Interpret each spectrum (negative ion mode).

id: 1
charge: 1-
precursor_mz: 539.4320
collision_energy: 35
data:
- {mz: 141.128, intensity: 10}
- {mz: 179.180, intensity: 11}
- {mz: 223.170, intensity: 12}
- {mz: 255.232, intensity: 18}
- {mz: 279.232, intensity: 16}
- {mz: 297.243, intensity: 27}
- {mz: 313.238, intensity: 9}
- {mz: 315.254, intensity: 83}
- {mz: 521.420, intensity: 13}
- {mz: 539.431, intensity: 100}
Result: Fragments: 279.232 C18H31O2-, 255.232 C16H31O2-, 223.170 C14H23O2-, 179.180 C13H23-. Likely formula C32H60O6 ([M-H]-, ion C32H59O6-). tR 684 s.

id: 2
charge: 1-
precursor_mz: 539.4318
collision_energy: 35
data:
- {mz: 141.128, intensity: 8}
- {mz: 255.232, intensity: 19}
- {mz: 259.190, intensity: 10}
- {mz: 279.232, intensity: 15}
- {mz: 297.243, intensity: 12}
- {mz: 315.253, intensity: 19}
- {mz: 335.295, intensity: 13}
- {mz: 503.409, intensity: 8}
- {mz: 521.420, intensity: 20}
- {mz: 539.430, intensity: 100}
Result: Main product ions: 335.295 C22H39O2-, 315.253 C18H35O4-, 297.243 C18H33O3-, 279.232 C18H31O2-, 259.190 C14H27O4-, 255.232 C16H31O2-. Likely formula C32H60O6 ([M-H]-, ion C32H59O6-). Confidence 0.91. tR 691 s.

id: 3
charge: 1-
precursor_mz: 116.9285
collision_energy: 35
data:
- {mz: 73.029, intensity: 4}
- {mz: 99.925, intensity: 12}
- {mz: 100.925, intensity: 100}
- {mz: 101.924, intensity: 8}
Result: Likely inorganic or metal-containing ion. Confidence 0.80. tR 696 s.

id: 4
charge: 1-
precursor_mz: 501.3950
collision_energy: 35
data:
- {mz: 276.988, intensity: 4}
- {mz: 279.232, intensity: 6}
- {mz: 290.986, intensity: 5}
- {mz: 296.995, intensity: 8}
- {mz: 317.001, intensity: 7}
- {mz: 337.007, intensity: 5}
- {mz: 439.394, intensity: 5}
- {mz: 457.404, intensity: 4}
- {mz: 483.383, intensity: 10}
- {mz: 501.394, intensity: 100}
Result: Fragment formulas: 483.383 C32H51O3-, 457.404 C31H53O2-, 279.232 C18H31O2-. Tentatively the lipid FA 32:5;O2 (C32H54O4, [M-H]-). tR 698 s.

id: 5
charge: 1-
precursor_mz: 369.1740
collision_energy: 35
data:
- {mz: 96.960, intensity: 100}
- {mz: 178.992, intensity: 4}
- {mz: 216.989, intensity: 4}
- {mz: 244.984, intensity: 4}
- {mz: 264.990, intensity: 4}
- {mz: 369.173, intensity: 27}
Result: Tentatively epiandrosterone sulfate, CC12CCC3C(CCC4CC(OS(=O)(=O)O)CCC43C)C1CCC2=O (C19H30O5S, [M-H]-). Class: Steroids and steroid derivatives. A better scan would help confirm this. Confidence 0.60. tR 695 s.
Chance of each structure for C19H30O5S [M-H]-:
  0.60 epiandrosterone sulfate, CC12CCC3C(CCC4CC(OS(=O)(=O)O)CCC43C)C1CCC2=O
  0.06 4-androsten-3beta,17beta-diol 17-sulfate, CC12CCC(O)C=C1CCC1C2CCC2(C)C(OS(=O)(=O)O)CCC12
  0.05 CC12CCCCC1=CCC1C2CCC2(C(O)OS(=O)(=O)O)CCCC12
  0.29 other

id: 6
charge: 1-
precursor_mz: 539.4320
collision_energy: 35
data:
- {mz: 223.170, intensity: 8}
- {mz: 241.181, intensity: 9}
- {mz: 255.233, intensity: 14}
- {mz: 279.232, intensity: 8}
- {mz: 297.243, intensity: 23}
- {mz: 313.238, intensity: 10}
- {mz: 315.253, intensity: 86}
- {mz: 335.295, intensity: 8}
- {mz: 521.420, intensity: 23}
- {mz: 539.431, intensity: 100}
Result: Main product ions: 521.420 C32H57O5-, 297.243 C18H33O3-, 255.233 C16H31O2-, 223.170 C14H23O2-. Likely formula C32H60O6 ([M-H]-, ion C32H59O6-). tR 697 s.

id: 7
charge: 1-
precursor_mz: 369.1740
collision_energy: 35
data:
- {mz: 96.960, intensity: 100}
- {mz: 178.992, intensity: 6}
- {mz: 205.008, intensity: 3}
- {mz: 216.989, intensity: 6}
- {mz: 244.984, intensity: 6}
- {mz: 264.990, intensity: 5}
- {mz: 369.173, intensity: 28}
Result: Tentatively epiandrosterone sulfate, CC12CCC3C(CCC4CC(OS(=O)(=O)O)CCC43C)C1CCC2=O (C19H30O5S, [M-H]-). Class: Steroids and steroid derivatives. A better scan would help confirm this. Confidence 0.60. The spectrum may be mixed. tR 692 s.
Chance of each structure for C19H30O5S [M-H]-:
  0.60 epiandrosterone sulfate, CC12CCC3C(CCC4CC(OS(=O)(=O)O)CCC43C)C1CCC2=O
  0.06 4-androsten-3beta,17beta-diol 17-sulfate, CC12CCC(O)C=C1CCC1C2CCC2(C)C(OS(=O)(=O)O)CCC12
  0.05 CC12CCCCC1=CCC1C2CCC2(C(O)OS(=O)(=O)O)CCCC12
  0.29 other

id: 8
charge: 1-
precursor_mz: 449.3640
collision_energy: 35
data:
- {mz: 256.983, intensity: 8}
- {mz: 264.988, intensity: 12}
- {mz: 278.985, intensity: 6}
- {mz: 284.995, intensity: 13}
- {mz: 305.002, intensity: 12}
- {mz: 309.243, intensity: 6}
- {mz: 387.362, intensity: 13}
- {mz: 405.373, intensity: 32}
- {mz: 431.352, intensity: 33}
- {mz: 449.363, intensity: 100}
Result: Peaks explained: 405.373 C27H49O2-, 387.362 C27H47O-, 309.243 C19H33O3-. Composition C28H49O4-; not identified further. tR 691 s.

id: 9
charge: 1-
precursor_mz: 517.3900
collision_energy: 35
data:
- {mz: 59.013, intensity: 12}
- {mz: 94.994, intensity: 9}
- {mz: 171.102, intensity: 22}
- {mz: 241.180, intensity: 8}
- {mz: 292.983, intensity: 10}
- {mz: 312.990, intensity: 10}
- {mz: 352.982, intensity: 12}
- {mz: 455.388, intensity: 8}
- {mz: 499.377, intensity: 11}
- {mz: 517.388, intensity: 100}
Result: Main product ions: 499.377 C32H51O4-, 455.388 C31H51O2-, 241.180 C14H25O3-, 171.102 C9H15O3-, 59.013 C2H3O2-. Tentative composition C32H53O5-. The spectrum may be mixed. tR 689 s.

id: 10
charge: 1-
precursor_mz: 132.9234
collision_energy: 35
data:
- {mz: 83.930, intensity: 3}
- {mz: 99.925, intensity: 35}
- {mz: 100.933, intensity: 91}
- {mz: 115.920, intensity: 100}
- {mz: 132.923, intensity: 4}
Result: Likely inorganic or metal-containing ion. Confidence 0.80. tR 698 s.

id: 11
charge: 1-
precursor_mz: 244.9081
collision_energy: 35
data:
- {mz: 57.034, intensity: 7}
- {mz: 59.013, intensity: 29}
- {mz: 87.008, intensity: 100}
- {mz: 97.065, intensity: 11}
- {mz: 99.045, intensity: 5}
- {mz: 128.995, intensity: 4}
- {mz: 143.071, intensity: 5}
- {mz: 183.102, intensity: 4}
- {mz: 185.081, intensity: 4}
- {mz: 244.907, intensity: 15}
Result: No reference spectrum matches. No confident formula. The spectrum may be mixed. tR 686 s.

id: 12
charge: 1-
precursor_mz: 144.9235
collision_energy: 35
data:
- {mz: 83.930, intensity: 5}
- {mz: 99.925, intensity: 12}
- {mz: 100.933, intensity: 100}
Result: Likely inorganic or metal-containing ion. Confidence 0.80. tR 686 s.

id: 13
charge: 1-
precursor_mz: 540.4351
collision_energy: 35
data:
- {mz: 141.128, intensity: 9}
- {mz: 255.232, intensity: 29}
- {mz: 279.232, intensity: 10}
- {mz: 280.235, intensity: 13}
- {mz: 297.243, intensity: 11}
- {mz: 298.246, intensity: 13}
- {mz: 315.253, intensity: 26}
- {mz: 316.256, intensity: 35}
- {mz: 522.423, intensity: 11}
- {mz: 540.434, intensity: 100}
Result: Composition C32H59O6-; not identified further. The selected precursor is its M+1 isotope peak. tR 686 s.

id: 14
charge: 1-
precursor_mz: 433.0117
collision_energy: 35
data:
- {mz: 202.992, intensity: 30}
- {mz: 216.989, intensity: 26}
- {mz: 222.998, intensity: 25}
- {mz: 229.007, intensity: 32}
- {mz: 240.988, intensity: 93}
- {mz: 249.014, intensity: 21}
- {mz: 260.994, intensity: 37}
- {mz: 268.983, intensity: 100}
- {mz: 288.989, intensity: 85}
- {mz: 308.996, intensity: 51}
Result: Likely metal adduct ion. Confidence 0.56. The spectrum may be mixed. tR 690 s.

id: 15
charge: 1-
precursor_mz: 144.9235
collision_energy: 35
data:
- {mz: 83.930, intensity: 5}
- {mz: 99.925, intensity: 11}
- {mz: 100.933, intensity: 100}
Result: Likely inorganic or metal-containing ion. Confidence 0.80. tR 689 s.

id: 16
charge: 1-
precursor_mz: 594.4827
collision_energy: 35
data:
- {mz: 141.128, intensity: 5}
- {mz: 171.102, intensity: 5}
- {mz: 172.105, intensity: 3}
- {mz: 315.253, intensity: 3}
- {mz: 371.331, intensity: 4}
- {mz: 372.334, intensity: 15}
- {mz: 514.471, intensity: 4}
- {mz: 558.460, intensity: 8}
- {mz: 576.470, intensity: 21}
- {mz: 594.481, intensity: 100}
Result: Composition C36H65O6-; not identified further. The selected precursor is its M+1 isotope peak. tR 695 s.

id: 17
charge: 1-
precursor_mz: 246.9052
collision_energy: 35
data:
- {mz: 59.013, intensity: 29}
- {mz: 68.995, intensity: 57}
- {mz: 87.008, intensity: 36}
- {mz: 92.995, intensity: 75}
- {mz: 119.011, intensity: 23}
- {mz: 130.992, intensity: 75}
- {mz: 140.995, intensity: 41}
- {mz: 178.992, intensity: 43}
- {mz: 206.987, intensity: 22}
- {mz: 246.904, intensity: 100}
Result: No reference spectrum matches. No confident formula. tR 685 s.

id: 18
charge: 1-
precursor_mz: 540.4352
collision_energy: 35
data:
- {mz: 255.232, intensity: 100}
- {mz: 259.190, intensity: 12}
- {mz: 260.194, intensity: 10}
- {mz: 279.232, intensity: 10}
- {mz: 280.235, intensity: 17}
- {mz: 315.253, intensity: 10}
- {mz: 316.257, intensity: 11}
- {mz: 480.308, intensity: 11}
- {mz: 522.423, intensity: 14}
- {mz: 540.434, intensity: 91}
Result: Composition C32H59O6-; not identified further. The selected precursor is its M+1 isotope peak. Confidence 0.91. The spectrum may be mixed. tR 690 s.

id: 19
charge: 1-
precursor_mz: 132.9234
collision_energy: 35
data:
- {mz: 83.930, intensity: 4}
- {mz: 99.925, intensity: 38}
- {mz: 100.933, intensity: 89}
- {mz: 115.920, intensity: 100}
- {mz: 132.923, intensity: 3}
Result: Likely inorganic or metal-containing ion. Confidence 0.80. tR 691 s.

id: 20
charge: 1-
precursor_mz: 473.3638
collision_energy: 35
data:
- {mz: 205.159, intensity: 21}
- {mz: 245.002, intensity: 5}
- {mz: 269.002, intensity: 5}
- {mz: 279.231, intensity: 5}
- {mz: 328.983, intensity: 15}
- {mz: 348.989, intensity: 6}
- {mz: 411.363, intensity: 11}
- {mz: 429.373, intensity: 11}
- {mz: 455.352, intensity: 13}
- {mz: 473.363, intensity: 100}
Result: Main product ions: 279.231 C18H31O2-, 205.159 C14H21O-. Tentative composition C30H49O4-. The spectrum may be mixed. tR 691 s.

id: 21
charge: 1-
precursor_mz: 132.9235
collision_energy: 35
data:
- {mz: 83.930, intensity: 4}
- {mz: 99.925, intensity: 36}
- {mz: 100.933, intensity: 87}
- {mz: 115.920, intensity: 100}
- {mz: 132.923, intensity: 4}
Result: Likely inorganic or metal-containing ion. Confidence 0.80. tR 694 s.

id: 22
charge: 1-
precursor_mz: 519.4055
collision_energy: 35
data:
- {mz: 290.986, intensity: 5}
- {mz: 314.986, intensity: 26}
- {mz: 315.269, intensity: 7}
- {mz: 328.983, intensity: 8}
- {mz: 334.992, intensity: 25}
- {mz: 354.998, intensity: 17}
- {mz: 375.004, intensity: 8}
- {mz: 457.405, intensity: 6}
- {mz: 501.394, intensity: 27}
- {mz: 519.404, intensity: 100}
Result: Tentative composition C32H55O5-. The spectrum may be mixed. tR 692 s.

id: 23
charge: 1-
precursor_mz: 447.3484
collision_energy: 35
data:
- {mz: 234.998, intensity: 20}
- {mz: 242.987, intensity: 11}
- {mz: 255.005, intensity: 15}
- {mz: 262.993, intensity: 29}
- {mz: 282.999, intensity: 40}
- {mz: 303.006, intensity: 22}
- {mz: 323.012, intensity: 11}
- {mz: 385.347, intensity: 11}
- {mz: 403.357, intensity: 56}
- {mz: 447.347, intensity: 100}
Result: Composition C28H47O4-; not identified further. The spectrum may be mixed. tR 691 s.

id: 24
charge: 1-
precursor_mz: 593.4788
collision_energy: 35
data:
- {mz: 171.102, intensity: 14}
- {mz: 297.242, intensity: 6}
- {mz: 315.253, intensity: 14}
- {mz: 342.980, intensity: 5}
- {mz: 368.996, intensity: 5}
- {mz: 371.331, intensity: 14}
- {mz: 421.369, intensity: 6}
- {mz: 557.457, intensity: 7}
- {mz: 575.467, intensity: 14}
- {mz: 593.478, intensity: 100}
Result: Fragments: 371.331 C26H43O-, 171.102 C9H15O3-. Likely formula C36H66O6 ([M-H]-, ion C36H65O6-). tR 694 s.

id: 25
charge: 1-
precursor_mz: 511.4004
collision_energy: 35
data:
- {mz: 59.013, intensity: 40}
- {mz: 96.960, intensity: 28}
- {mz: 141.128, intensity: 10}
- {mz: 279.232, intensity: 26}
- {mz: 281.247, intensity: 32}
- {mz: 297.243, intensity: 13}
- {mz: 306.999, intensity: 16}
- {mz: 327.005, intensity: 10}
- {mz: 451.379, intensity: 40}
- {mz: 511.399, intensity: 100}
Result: Peaks explained: 297.243 C18H33O3-, 281.247 C18H33O2-, 279.232 C18H31O2-, 141.128 C9H17O-, 59.013 C2H3O2-. Composition C30H55O6-; not identified further. Confidence 0.98. tR 683 s.

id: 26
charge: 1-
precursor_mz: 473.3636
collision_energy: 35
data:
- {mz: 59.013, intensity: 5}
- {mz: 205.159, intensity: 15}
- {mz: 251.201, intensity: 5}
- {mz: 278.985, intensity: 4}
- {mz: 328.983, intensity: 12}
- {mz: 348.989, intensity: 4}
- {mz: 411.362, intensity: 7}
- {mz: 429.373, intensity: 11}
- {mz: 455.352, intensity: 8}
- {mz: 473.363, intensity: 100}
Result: Fragments: 251.201 C16H27O2-, 205.159 C14H21O-, 59.013 C2H3O2-. Tentative composition C30H49O4-. tR 688 s.

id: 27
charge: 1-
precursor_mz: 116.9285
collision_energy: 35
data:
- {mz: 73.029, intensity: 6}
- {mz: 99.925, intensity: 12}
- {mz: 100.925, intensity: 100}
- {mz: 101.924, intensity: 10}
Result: Likely inorganic or metal-containing ion. Confidence 0.80. tR 691 s.

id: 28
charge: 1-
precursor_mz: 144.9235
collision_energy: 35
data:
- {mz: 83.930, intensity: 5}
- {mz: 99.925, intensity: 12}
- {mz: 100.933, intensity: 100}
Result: Likely inorganic or metal-containing ion. Confidence 0.80. tR 696 s.

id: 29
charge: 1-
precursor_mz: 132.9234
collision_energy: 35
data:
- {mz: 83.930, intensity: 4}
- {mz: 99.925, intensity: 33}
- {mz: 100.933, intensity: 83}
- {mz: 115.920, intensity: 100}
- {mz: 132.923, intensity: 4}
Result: Likely inorganic or metal-containing ion. Confidence 0.80. tR 688 s.

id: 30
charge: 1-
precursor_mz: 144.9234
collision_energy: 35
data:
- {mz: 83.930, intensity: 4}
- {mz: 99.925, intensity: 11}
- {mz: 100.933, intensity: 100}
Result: Likely inorganic or metal-containing ion. Confidence 0.80. tR 693 s.

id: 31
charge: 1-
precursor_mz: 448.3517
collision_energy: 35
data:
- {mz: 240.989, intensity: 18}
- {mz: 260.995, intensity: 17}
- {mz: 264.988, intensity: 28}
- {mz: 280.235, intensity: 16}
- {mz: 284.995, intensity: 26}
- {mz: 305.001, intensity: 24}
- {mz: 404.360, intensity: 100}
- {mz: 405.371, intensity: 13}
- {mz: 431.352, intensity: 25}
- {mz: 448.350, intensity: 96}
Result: Composition C28H47O4-; not identified further. The selected precursor is its M+1 isotope peak. The spectrum may be mixed. tR 685 s.

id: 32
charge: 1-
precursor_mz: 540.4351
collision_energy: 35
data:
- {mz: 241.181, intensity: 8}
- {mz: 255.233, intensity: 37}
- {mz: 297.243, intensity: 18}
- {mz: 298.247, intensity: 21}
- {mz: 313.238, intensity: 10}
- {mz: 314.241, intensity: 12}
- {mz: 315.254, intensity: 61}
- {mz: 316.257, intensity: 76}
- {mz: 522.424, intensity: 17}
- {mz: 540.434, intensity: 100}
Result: Composition C32H59O6-; not identified further. The selected precursor is its M+1 isotope peak. tR 696 s.

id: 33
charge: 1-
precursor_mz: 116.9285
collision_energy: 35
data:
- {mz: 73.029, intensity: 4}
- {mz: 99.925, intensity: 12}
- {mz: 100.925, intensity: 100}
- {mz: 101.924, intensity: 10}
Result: Likely inorganic or metal-containing ion. Confidence 0.80. tR 687 s.

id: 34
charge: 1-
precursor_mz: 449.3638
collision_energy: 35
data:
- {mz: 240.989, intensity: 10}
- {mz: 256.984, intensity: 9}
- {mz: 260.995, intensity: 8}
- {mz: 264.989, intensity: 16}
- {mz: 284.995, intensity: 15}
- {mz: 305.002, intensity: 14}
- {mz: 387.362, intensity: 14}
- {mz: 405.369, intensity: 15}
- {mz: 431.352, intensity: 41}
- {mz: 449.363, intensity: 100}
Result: Composition C28H49O4-; not identified further. The spectrum may be mixed. tR 684 s.

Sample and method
Species: Homo sapiens
MS platform: Thermo Orbitrap Fusion Lumos Tribrid
Run details: treatment: CD19 CAR T cell therapy; time: day 28 after CAR T infusion; method: reversed-phase negative; clinical group: leukemia, long-term responder to CD19 CAR T therapy; material: bone marrow serum; sample source: Bone marrow serum
Dataset: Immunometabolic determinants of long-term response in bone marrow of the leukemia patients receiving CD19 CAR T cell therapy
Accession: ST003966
